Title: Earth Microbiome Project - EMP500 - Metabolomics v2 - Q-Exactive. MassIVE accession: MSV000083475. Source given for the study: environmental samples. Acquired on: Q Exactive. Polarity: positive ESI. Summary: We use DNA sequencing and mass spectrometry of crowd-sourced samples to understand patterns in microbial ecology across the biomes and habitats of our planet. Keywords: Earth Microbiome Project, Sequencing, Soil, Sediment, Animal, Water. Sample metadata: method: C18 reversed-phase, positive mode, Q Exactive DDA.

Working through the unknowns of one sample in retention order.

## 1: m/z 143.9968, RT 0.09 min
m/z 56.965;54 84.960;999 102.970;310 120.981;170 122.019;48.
Likely inorganic or metal-containing ion.

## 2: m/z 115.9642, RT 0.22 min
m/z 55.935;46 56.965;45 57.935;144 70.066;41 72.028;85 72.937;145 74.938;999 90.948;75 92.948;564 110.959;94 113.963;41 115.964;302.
Likely inorganic or metal-containing ion. A better scan would help confirm this.

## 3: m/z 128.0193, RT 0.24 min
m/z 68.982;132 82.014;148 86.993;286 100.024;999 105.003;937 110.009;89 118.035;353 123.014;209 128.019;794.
Likely magnesium adduct ion: MgC3H6NO3+.

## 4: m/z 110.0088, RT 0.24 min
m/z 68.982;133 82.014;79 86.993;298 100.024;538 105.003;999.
Likely magnesium adduct ion: MgC3H4NO2+.

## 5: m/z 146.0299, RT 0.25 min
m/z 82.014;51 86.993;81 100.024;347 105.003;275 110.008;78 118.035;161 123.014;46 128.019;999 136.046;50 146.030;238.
Likely magnesium adduct ion: MgC3H8NO4+.

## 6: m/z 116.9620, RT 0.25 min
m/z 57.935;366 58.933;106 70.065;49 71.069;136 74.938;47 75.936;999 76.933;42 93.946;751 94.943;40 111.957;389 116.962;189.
Likely inorganic or metal-containing ion.

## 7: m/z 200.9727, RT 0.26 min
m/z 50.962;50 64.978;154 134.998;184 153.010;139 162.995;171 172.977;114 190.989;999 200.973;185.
Likely calcium adduct ion: CaC8H3NO3+.

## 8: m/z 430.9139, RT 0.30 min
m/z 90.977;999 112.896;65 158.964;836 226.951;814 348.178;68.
Likely inorganic or metal-containing ion.

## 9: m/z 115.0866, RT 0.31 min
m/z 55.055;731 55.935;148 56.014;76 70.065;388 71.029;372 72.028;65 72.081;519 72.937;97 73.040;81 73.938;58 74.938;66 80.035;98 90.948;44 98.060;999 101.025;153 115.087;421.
C5H11N2O+; most likely C5H10N2O as [M+H]+. No structure assigned.
Possible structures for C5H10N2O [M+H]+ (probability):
0.50 1,3-diazepan-2-one, O=C1NCCCCN1
0.09 pyrrolidine-1-carboxamide, NC(=O)N1CCCC1
0.05 4-isocyanatobutan-1-amine, NCCCCN=C=O
0.36 none of these
Peaks:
m/z 55.055 C4H7+
m/z 56.014 C2H2NO+
m/z 70.065 C4H8N+
m/z 72.081 C4H10N+
m/z 73.040 C2H5N2O+
m/z 98.060 C5H8NO+
m/z 115.087 precursor

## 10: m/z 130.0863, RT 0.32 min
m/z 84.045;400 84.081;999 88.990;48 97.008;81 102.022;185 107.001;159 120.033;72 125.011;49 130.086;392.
Composition C6H12NO2+; not identified further. Likely class: Carboxylic acids and derivatives. A better scan would help confirm this.
Possible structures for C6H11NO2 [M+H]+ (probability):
0.20 Pipecolic acid, O=C(O)C1CCCCN1
0.80 none of these
Peaks:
m/z 84.045 C4H6NO+
m/z 84.081 C5H10N+
m/z 130.086 precursor

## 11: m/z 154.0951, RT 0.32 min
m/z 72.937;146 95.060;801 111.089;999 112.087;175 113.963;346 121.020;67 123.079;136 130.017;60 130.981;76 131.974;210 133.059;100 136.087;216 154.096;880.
C5H13N3NaO+; most likely C5H13N3O as [M+Na]+. No structure assigned. This ion alone may not settle the call.
Peaks:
m/z 95.060 C5H7N2+
m/z 111.089 C4H12N2Na+
m/z 112.087 C5H10N3+
m/z 154.096 precursor

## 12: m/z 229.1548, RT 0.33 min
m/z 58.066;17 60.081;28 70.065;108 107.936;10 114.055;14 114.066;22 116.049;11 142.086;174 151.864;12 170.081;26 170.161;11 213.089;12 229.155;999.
Tentatively Tmap, CC(C(=O)N1CCCC1C(=O)[O-])[N+](C)(C)C (C11H21N2O3, [M]+). Likely class: Carboxylic acids and derivatives.
Possible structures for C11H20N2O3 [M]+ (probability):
0.69 Tmap, CC(C(=O)N1CCCC1C(=O)[O-])[N+](C)(C)C
0.31 none of these
Peaks:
m/z 58.066 C3H8N+
m/z 60.081 C3H10N+
m/z 70.065 C4H8N+
m/z 114.055 C5H8NO2+
m/z 116.049 C8H6N+
m/z 142.086 C7H12NO2+
m/z 170.081 C8H12NO3+
m/z 229.155 precursor

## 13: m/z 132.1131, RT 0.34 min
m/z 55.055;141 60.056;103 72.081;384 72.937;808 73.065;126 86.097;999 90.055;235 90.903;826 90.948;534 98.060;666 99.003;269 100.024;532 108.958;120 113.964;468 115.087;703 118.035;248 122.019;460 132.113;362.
C5H14N3O+; most likely C5H13N3O as [M+H]+. No structure assigned. Some main peaks are unassigned, so the spectrum may be mixed.

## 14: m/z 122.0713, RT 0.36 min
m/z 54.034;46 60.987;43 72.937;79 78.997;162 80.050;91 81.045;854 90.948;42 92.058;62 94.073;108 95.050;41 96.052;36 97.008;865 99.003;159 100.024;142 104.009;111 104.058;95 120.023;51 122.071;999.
Composition C6H8N3+; not identified further.

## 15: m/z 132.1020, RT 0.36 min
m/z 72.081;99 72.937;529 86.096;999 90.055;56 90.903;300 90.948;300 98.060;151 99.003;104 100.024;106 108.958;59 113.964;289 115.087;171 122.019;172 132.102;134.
[M+H]+ of C6H13NO2; a weak lead is Leucine, CC(C)CC(N)C(=O)O or something close to it. Some main peaks are unassigned, so the spectrum may be mixed.

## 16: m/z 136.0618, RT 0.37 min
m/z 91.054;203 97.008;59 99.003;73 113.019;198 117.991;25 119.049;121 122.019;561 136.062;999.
Composition C5H6N5+; not identified further.

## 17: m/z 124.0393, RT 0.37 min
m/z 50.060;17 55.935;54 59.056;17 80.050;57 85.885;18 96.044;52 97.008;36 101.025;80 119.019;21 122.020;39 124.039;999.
Best ion formula, uncertain: C6H6NO2+.

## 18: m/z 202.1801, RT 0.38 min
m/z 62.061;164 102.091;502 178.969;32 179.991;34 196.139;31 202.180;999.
[M+H]+ of C11H23NO2, probably 4-Hydroxy-1-(2-hydroxyethyl)-2,2,6,6-tetramethylpiperidine, CC1(C)CC(O)CC(C)(C)N1CCO.
Possible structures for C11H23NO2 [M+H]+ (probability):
0.77 4-Hydroxy-1-(2-hydroxyethyl)-2,2,6,6-tetramethylpiperidine, CC1(C)CC(O)CC(C)(C)N1CCO
0.03 1-(methoxymethyl)-2,2,6,6-tetramethylpiperidin-4-ol, COCN1C(C)(C)CC(O)CC1(C)C
0.20 none of these
Peaks:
m/z 62.061 C2H8NO+
m/z 102.091 C5H12NO+
m/z 202.180 precursor

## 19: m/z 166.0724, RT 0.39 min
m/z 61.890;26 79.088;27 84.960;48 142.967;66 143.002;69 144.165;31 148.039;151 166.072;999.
Composition C6H8N5O+; not identified further. A better scan would help confirm this.

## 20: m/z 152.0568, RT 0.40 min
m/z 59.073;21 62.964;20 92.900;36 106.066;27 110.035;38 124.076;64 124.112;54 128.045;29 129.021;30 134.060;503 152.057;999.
Composition C5H6N5O+; not identified further.

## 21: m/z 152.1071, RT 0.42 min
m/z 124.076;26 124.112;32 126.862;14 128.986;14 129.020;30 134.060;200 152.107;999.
Composition C9H14NO+; not identified further. A better scan would help confirm this.

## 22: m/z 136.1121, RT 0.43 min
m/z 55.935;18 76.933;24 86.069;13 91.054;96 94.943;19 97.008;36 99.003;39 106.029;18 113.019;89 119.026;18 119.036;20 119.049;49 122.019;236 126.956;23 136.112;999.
Composition C9H14N+; not identified further.

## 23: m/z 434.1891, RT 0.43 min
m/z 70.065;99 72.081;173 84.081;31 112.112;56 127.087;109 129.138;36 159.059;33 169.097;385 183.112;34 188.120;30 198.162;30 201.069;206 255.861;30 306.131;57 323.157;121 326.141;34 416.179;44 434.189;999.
Best ion formula, uncertain: C17H32N5O4S2+.
Peaks:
m/z 70.065 C4H8N+
m/z 72.081 C4H10N+
m/z 84.081 C5H10N+
m/z 112.112 C7H14N+
m/z 127.087 C6H11N2O+
m/z 129.138 C7H17N2+
m/z 159.059 C6H11N2OS+
m/z 169.097 C8H13N2O2+
m/z 183.112 C9H15N2O2+
m/z 201.069 C8H13N2O2S+
m/z 306.131 C12H24N3O2S2+
m/z 323.157 C12H27N4O2S2+
m/z 416.179 C17H30N5O3S2+
m/z 434.189 precursor

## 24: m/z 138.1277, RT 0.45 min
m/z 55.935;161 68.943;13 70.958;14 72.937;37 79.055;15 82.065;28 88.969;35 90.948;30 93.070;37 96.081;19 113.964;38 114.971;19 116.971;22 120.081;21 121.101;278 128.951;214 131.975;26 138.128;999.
Composition C9H16N+; not identified further.

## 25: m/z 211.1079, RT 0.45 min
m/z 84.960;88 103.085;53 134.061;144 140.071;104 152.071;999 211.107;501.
Tentatively CC(=O)NCc1c(CO)cnc(C)c1O (C10H14N2O3, [M+H]+). Likely class: Pyridines and derivatives.
Possible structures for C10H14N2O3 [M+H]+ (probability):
0.63 CC(=O)NCc1c(CO)cnc(C)c1O
0.04 CC(=O)NCc1c(C)cc(C)n(O)c1=O
0.04 CC(=O)OCc1cnc(C)c(O)c1CN
0.29 none of these
Peaks:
m/z 134.061 C8H8NO+
m/z 140.071 C7H10NO2+
m/z 152.071 C8H10NO2+
m/z 211.107 precursor
